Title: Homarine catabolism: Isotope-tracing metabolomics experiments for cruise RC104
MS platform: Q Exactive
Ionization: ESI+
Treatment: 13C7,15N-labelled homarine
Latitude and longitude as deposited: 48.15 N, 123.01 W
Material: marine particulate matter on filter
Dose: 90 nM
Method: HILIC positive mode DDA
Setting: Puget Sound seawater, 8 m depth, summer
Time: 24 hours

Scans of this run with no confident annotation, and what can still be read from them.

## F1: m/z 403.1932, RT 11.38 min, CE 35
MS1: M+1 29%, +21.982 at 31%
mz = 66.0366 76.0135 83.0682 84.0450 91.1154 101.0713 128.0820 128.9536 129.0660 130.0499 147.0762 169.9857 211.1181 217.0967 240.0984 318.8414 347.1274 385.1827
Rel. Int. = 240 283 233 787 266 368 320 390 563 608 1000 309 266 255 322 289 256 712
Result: Mass differences fit H2O to 385.1827. By mass alone: 130.0499 C5H8NO3+, 129.0660 C5H9N2O2+, 128.0820 C5H10N3O+, 101.0713 C4H9N2O+, 84.0450 C4H6NO+.

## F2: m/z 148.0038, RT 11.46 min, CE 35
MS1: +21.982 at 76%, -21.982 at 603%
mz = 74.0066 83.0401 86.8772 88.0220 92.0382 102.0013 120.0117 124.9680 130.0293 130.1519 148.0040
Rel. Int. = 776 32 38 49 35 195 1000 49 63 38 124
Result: Composition C2H7NNaO3S+; not identified further. This ion alone may not settle the call.

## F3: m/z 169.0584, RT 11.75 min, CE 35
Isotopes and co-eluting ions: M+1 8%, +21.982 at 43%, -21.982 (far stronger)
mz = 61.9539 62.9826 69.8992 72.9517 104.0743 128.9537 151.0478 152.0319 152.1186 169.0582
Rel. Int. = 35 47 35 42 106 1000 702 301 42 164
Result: [M+Na]+ of C5H10N2O3, probably Glutamine, NC(=O)CCC(N)C(=O)O.

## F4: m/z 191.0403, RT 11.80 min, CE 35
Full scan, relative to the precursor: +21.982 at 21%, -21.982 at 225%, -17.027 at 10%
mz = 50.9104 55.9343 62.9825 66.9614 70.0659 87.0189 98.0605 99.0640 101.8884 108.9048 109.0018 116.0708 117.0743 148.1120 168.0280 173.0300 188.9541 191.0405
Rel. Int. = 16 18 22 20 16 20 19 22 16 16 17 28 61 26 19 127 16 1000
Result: Mass differences fit H2O to 173.0300.

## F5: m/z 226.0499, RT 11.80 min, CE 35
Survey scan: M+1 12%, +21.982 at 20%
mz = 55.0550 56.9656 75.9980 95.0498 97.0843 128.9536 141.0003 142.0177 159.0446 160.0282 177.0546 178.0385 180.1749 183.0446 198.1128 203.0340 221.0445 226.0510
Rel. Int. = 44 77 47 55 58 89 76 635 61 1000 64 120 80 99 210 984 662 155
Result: Reads as calcium adduct ion (CaC7H12N3O3+).

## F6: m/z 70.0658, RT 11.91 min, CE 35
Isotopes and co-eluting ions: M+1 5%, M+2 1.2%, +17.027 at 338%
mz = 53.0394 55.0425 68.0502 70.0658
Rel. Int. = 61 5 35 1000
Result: Best ion formula, uncertain: C4H8N+.
Peak assignments: m/z 70.0658 precursor | m/z 53.0394 C4H5+ loss of NH3

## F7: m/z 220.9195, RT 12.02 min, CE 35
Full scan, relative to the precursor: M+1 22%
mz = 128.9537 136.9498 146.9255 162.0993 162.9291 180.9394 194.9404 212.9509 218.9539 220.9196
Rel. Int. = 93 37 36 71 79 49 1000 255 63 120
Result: Reads as inorganic or metal-containing ion.

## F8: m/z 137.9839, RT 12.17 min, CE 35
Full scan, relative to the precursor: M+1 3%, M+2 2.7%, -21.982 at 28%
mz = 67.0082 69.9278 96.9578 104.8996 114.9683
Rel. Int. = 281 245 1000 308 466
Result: Reads as inorganic or metal-containing ion.
